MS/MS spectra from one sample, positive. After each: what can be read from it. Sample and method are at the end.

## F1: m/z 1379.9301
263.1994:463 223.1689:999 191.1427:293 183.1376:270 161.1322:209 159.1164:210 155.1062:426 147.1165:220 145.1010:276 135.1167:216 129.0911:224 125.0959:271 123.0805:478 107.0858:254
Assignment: Small ions: 107.0858 C8H11+. RT 1306 s.

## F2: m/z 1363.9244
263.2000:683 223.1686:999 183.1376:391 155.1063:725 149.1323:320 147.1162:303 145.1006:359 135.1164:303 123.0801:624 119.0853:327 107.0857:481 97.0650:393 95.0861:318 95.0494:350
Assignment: Best ion formula, uncertain: C76H131O20+. Another ion of the same compound would help confirm this. Estimated probability 0.74. RT 1162 s.
Peaks: 95.0494 = C6H7O+; 95.0861 = C7H11+; 97.0650 = C6H9O+; 107.0857 = C8H11+; 119.0853 = C9H11+

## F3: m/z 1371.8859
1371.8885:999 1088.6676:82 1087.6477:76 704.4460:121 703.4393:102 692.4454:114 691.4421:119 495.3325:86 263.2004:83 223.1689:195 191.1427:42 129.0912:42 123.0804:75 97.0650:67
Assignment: Small ions: 97.0650 C6H9O+. RT 1064 s.

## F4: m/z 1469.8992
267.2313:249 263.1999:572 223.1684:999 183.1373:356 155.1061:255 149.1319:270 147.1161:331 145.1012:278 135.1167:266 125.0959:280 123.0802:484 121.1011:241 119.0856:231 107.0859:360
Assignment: Small ions: 119.0856 C9H11+, 107.0859 C8H11+. RT 1283 s.

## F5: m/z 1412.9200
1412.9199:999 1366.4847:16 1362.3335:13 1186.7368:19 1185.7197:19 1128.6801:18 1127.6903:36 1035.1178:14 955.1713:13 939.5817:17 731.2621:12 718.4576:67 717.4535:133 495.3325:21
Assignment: Best ion formula, uncertain: C78H132NaO20+. The selected precursor is its M+1 isotope peak. RT 1057 s.

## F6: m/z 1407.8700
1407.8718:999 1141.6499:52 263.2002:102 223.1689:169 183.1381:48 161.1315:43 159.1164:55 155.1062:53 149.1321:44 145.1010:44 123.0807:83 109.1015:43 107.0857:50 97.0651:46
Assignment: Small ions: 109.1015 C8H13+, 107.0857 C8H11+, 97.0651 C6H9O+. RT 937 s.

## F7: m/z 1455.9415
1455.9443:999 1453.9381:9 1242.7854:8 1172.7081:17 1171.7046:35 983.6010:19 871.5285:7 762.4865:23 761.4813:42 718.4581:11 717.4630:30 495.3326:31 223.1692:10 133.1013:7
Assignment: Not annotated. RT 1101 s.

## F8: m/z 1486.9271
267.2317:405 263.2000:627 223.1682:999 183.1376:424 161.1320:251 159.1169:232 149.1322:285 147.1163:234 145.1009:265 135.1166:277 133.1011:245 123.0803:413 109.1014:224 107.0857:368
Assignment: Small ions: 109.1014 C8H13+, 107.0857 C8H11+. RT 1291 s.

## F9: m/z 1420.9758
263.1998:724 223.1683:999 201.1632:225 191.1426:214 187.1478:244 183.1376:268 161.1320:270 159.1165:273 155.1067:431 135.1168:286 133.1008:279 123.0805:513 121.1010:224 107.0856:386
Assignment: Small ions: 107.0856 C8H11+. RT 1040 s.

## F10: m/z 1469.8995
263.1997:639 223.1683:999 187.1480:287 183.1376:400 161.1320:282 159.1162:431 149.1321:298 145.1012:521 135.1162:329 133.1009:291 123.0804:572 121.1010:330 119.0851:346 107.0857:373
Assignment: Small ions: 107.0857 C8H11+. RT 1022 s.

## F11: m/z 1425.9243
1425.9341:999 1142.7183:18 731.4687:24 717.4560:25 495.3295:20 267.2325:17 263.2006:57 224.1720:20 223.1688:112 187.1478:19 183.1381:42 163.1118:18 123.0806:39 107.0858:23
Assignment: Small ions: 107.0858 C8H11+. RT 1039 s.

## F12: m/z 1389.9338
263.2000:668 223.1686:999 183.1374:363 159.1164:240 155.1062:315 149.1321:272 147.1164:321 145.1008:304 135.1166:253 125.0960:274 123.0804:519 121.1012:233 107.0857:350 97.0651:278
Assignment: Best ion formula, uncertain: C78H133O20+. Another ion of the same compound would help confirm this. RT 990 s.

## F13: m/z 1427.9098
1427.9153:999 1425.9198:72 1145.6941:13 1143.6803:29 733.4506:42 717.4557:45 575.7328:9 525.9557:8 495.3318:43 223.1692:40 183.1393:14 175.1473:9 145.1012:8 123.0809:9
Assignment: Unknown. RT 1028 s.

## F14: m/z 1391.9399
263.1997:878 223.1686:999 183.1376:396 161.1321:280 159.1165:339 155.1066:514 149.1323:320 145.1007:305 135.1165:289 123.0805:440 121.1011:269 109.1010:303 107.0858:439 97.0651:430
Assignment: Best ion formula, uncertain: C78H133O20+. The selected precursor is its M+2 isotope peak. Estimated probability 0.80. RT 863 s.

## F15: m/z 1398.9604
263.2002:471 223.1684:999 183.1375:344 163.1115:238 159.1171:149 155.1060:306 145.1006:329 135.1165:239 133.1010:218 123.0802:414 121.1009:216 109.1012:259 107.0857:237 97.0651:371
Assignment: Small ions: 109.1012 C8H13+, 107.0857 C8H11+, 97.0651 C6H9O+. RT 1101 s.

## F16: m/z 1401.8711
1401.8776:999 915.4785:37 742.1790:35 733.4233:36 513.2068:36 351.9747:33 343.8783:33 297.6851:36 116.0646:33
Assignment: Best ion formula, uncertain: C76H130KO20+. Another ion of the same compound would help confirm this. RT 1248 s.

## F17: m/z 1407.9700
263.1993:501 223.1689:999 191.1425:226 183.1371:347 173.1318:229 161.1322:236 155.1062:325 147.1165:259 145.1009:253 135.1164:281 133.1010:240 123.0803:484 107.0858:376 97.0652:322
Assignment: Best ion formula, uncertain: C78H136NO20+. The selected precursor is its M+1 isotope peak. RT 1106 s.

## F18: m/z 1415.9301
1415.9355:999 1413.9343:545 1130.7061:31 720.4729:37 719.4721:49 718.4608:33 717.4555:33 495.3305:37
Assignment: Best ion formula, uncertain: C78H134NaO20+. The selected precursor is its M+2 isotope peak. Estimated probability 0.64. RT 1259 s.

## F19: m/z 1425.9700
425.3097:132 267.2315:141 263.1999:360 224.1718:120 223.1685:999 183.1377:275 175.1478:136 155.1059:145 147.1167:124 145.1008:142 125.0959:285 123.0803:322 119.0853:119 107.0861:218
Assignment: Small ions: 119.0853 C9H11+, 107.0861 C8H11+. RT 1139 s.

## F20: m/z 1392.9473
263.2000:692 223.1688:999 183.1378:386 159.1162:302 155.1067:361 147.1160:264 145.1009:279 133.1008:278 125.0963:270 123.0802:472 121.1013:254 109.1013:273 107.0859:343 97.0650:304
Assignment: Best ion formula, uncertain: C77H134NO20+. A better scan would help confirm this. RT 860 s.

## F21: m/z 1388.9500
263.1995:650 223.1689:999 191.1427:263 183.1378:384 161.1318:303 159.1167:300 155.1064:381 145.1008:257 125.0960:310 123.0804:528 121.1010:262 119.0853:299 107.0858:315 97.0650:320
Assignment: Best ion formula, uncertain: C78H134NO19+. Another ion of the same compound would help confirm this. Estimated probability 0.80. RT 1219 s.
Peaks: 97.0650 = C6H9O+; 107.0858 = C8H11+; 119.0853 = C9H11+

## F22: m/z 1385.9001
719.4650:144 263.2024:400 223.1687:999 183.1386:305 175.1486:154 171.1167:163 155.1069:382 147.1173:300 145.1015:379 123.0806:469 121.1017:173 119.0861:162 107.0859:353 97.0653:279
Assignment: Likely formula C76H130O20 ([M+Na]+, ion C76H130NaO20+). Another ion of the same compound would help confirm this. Estimated probability 0.72. RT 1261 s.
Peaks: 97.0653 = C6H9O+; 107.0859 = C8H11+; 119.0861 = C9H11+; 171.1167 = C13H15+

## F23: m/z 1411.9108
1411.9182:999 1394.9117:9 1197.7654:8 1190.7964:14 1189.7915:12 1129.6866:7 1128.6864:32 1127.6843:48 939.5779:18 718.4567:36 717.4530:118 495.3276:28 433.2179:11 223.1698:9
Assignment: Best ion formula, uncertain: C78H132NaO20+. RT 991 s.

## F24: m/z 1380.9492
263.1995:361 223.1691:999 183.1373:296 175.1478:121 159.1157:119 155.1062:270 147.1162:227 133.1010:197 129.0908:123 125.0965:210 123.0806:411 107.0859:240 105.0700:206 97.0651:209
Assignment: Likely formula C76H130O20 ([M+NH4]+, ion C76H134NO20+). RT 863 s.

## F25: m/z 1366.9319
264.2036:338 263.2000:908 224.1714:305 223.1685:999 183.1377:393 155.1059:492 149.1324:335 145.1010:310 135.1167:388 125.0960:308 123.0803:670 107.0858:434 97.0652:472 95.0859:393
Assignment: Small ions: 107.0858 C8H11+, 97.0652 C6H9O+, 95.0859 C7H11+. RT 993 s.

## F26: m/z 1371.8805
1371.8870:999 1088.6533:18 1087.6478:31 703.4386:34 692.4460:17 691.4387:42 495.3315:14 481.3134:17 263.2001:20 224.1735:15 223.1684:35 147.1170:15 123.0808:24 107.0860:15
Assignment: Small ions: 107.0860 C8H11+. RT 994 s.

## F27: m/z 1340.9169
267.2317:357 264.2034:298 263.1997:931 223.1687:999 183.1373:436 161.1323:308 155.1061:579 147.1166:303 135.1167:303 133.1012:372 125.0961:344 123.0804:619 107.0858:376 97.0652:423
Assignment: Likely formula C73H126O20 ([M+NH4]+, ion C73H130NO20+). Estimated probability 0.78. RT 1313 s.
Peaks: 97.0652 = C6H9O+; 107.0858 = C8H11+

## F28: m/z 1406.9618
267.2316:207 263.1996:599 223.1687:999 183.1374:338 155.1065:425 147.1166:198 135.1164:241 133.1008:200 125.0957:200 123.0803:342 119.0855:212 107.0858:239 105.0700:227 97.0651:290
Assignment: Best ion formula, uncertain: C78H136NO20+. A better scan would help confirm this. Estimated probability 0.81. RT 1307 s.
Peaks: 97.0651 = C6H9O+; 105.0700 = C8H9+; 107.0858 = C8H11+; 119.0855 = C9H11+

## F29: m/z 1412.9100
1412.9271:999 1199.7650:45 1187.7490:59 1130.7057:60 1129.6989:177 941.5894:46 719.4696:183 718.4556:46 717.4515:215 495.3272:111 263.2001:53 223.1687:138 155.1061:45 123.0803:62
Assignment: Not annotated. RT 1281 s.

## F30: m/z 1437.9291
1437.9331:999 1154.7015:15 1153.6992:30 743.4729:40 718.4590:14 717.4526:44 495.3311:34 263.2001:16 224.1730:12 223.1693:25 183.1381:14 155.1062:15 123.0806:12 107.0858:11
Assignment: Small ions: 107.0858 C8H11+. RT 1281 s.

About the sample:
Sample origin: Theonella swinhoei
Mass spectrometer: Q Exactive
Preparation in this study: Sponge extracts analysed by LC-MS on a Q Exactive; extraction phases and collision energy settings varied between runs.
Project: Theonella swinhoei (white chemotype)
Repository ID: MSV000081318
